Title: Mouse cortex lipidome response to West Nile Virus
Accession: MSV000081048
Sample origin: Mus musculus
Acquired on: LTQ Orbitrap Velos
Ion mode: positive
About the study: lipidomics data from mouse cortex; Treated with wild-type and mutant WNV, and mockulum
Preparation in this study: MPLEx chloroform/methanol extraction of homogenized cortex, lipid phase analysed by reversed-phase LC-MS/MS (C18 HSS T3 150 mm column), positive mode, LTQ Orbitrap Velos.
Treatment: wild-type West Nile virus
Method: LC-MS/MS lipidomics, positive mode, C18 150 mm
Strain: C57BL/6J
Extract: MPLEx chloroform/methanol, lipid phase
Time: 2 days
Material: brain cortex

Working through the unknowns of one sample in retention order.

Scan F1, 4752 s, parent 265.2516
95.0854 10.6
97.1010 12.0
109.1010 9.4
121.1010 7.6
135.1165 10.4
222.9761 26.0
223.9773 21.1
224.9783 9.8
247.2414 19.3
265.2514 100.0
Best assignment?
The ion is C18H33O+. Class: Fatty Acyls. Estimated probability 1.00.
Annotated peaks: 265.2514: C18H33O+ precursor; 247.2414: C18H31+ loss of H2O; 135.1165: C10H15+ loss of C8H18O; 121.1010: C9H13+ loss of C9H20O; 109.1010: C8H13+ loss of C10H20O; 97.1010: C7H13+ loss of C11H20O; 95.0854: C7H11+ loss of C11H22O

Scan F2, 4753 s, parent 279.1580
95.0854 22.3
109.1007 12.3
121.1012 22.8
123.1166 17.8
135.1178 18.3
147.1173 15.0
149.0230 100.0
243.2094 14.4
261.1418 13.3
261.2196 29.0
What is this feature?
Ion C16H23O4+, likely [M+H]+ of C16H22O4; structure open. Class: Benzene and substituted derivatives. Estimated probability 0.82.
Annotated peaks: 149.0230: C8H5O3+ loss of C8H18O; 147.1173: C11H15+ loss of C5H8O4; 123.1166: C9H15+ loss of C7H8O4; 121.1012: C9H13+ loss of C7H10O4; 109.1007: C8H13+ loss of C8H10O4; 95.0854: C7H11+ loss of C9H12O4

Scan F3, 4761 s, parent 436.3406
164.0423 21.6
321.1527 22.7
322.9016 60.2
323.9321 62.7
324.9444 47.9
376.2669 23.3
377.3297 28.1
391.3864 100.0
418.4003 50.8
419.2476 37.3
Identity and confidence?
Best ion formula, uncertain: C26H46NO4+. Some main peaks are unassigned, so the spectrum may be mixed.

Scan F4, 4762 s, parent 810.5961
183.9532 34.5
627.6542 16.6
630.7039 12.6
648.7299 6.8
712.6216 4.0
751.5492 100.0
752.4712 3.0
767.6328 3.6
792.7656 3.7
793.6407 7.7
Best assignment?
Probably PC 38:4, C46H84NO8P, as [M+H]+. Estimated probability 0.71.
Annotated peaks: 751.5492: C43H78NO7P+•

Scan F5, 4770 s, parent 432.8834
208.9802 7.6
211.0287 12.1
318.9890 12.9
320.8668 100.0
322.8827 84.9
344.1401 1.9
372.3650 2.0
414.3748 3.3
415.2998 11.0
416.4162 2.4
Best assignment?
Likely inorganic or metal-containing ion. Estimated probability 0.80.

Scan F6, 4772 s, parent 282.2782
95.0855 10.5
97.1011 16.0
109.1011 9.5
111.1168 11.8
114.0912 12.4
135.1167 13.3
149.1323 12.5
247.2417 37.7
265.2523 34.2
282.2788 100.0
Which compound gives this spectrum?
Tentatively the lipid FA 18:1 amide (C18H35NO, [M+H]+). Estimated probability 0.53.
Annotated peaks: 282.2788: C18H36NO+ precursor; 265.2523: C18H33O+ loss of NH3; 247.2417: C18H31+ loss of H2O + NH3; 149.1323: C11H17+ loss of C7H19NO; 135.1167: C10H15+ loss of C8H21NO; 114.0912: C6H12NO+ loss of C12H24; 111.1168: C8H15+ loss of C10H21NO; 109.1011: C8H13+ loss of C10H23NO; 97.1011: C7H13+ loss of C11H23NO; 95.0855: C7H11+ loss of C11H25NO

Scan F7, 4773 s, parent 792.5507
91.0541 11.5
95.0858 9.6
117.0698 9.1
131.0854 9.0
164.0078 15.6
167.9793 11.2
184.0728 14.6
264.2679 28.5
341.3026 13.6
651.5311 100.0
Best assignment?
The ion is C45H79NO8P+.

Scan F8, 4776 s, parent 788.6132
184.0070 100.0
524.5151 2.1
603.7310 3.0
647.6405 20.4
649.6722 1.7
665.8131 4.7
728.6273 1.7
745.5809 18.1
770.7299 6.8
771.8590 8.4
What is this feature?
Best ion formula, uncertain: C44H87NO8P+. Estimated probability 0.65.

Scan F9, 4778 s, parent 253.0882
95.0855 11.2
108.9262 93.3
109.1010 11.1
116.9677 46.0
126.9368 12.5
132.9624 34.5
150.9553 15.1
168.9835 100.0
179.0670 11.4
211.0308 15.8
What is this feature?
Low-mass fragments fit 109.1010 C8H13+, 95.0855 C7H11+. No formula scored well. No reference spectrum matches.

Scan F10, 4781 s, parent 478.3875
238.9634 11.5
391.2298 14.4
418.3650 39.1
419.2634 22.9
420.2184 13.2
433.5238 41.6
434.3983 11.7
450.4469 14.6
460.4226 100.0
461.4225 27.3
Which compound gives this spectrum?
Best ion formula, uncertain: C29H52NO4+.

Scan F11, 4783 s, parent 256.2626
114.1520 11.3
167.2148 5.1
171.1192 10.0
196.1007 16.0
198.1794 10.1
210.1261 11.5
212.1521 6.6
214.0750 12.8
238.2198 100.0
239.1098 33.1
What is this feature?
Best ion formula, uncertain: C16H34NO+. Some main peaks are unassigned, so the spectrum may be mixed.

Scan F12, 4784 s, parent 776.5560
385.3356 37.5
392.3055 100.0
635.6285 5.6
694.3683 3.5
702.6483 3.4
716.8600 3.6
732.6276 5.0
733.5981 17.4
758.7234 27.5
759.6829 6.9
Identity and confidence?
Tentatively the lipid PE 40:5 (C45H80NO8P, [M+H-H2O]+). Estimated probability 0.67.

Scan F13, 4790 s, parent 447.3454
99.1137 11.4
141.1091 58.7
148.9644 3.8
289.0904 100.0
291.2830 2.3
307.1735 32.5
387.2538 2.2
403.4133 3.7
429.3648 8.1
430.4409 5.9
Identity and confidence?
Best ion formula, uncertain: C28H47O4+. A better scan would help confirm this. Some main peaks are unassigned, so the spectrum may be mixed.

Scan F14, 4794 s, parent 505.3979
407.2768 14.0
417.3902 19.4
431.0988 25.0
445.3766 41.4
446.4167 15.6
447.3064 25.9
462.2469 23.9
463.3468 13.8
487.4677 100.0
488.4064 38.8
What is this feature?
Best ion formula, uncertain: C30H53N2O4+. A better scan would help confirm this.

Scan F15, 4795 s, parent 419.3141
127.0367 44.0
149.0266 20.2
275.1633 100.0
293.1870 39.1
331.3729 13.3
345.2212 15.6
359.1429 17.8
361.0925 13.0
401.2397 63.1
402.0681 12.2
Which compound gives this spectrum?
The ion is C26H43O4+. Some main peaks are unassigned, so the spectrum may be mixed.

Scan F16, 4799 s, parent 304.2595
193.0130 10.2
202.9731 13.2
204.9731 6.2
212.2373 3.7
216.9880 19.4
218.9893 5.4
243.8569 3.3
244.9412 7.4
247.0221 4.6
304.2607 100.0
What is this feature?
The ion is C18H35NNaO+. Another ion of the same compound would help confirm this.

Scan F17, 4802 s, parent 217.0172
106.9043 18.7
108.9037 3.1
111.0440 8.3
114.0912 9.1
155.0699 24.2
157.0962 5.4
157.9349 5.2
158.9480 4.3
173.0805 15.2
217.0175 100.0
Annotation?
Low-mass fragments fit 111.0440 C6H7O2+. No formula scored well. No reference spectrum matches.

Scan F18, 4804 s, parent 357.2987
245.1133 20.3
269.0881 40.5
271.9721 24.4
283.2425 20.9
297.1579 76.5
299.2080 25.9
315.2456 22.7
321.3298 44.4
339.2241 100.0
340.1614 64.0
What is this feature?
Best ion formula, uncertain: C21H41O4+.

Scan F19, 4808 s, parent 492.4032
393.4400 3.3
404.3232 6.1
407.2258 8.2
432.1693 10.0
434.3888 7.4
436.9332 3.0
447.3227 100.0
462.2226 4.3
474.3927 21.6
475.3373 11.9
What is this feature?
Best ion formula, uncertain: C30H54NO4+. Some main peaks are unassigned, so the spectrum may be mixed.

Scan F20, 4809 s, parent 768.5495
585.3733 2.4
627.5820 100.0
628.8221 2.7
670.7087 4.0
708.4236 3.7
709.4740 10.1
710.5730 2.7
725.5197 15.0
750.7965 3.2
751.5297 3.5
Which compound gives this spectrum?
Best ion formula, uncertain: C43H79NO8P+. A better scan would help confirm this.

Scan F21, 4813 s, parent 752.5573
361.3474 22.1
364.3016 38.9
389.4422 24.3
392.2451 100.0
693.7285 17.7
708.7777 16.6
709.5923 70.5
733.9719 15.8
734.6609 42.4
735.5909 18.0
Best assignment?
Tentatively the lipid PE 38:3 (C43H80NO8P, [M+H-H2O]+).

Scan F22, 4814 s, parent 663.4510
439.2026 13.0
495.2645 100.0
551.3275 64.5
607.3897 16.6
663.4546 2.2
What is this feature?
[M+H]+ of C42H63O4P, probably Tris(2,4-di-tert-butylphenyl)phosphate, CC(C)(C)c1ccc(OP(=O)(Oc2ccc(C(C)(C)C)cc2C(C)(C)C)Oc2ccc(C(C)(C)C)cc2C(C)(C)C)c(C(C)(C)C)c1. Class: Organic phosphoric acids and derivatives. Estimated probability 0.80.
Annotated peaks: 663.4546: C42H64O4P+ precursor; 607.3897: C38H56O4P+ loss of C4H8; 551.3275: C34H48O4P+ loss of C8H16; 495.2645: C30H40O4P+ loss of C12H24; 439.2026: C26H32O4P+
Ranked candidates for C42H63O4P [M+H]+: Tris(2,4-di-tert-butylphenyl)phosphate, CC(C)(C)c1ccc(OP(=O)(Oc2ccc(C(C)(C)C)cc2C(C)(C)C)Oc2ccc(C(C)(C)C)cc2C(C)(C)C)c(C(C)(C)C)c1 (0.80); tris(3,5-ditert-butylphenyl) phosphate, CC(C)(C)c1cc(OP(=O)(Oc2cc(C(C)(C)C)cc(C(C)(C)C)c2)Oc2cc(C(C)(C)C)cc(C(C)(C)C)c2)cc(C(C)(C)C)c1 (0.04); none of these (0.16)

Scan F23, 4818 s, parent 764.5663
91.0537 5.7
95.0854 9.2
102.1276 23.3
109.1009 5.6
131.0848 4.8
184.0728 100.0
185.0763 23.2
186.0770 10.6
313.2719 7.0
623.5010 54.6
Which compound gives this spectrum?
Low-mass fragments fit 109.1009 C8H13+, 102.1276 C6H16N+, 95.0854 C7H11+, 91.0537 C7H7+. No formula scored well. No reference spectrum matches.

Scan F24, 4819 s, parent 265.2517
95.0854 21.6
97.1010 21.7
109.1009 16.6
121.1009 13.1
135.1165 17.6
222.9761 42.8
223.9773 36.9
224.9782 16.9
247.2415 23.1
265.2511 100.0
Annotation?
The ion is C18H33O+. Class: Fatty Acyls. Estimated probability 1.00.
Annotated peaks: 265.2511: C18H33O+ precursor; 247.2415: C18H31+ loss of H2O; 135.1165: C10H15+ loss of C8H18O; 121.1009: C9H13+ loss of C9H20O; 109.1009: C8H13+ loss of C10H20O; 97.1010: C7H13+ loss of C11H20O; 95.0854: C7H11+ loss of C11H22O

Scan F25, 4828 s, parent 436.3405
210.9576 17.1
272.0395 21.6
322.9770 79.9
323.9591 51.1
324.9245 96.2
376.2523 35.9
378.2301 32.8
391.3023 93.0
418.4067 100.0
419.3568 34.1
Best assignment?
Best ion formula, uncertain: C26H46NO4+. Some main peaks are unassigned, so the spectrum may be mixed.

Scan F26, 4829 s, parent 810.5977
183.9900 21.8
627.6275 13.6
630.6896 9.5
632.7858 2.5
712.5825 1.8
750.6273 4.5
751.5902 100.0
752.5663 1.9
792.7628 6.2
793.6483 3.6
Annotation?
Best ion formula, uncertain: C46H85NO8P+. A better scan would help confirm this.

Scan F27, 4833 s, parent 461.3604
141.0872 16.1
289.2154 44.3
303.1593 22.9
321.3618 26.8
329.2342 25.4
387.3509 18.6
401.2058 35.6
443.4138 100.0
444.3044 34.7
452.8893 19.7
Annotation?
Best ion formula, uncertain: C29H49O4+. A better scan would help confirm this.

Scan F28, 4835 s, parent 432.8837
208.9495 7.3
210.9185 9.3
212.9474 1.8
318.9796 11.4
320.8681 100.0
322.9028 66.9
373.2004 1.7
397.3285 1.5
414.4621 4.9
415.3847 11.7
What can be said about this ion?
Likely inorganic or metal-containing ion. A better scan would help confirm this. Estimated probability 0.77.

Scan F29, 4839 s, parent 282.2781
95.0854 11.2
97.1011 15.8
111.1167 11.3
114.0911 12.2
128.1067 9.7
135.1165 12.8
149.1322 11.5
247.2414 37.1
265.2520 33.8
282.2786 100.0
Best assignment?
Tentatively the lipid FA 18:1 amide (C18H35NO, [M+H]+). Estimated probability 0.53.
Annotated peaks: 282.2786: C18H36NO+ precursor; 265.2520: C18H33O+ loss of NH3; 247.2414: C18H31+ loss of H2O + NH3; 149.1322: C11H17+ loss of C7H19NO; 135.1165: C10H15+ loss of C8H21NO; 128.1067: C7H14NO+ loss of C11H22; 114.0911: C6H12NO+ loss of C12H24; 111.1167: C8H15+ loss of C10H21NO; 97.1011: C7H13+ loss of C11H23NO; 95.0854: C7H11+ loss of C11H25NO

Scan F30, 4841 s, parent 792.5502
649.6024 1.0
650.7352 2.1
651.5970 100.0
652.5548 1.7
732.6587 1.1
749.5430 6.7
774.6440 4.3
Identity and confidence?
The ion is C45H79NO8P+. A better scan would help confirm this.
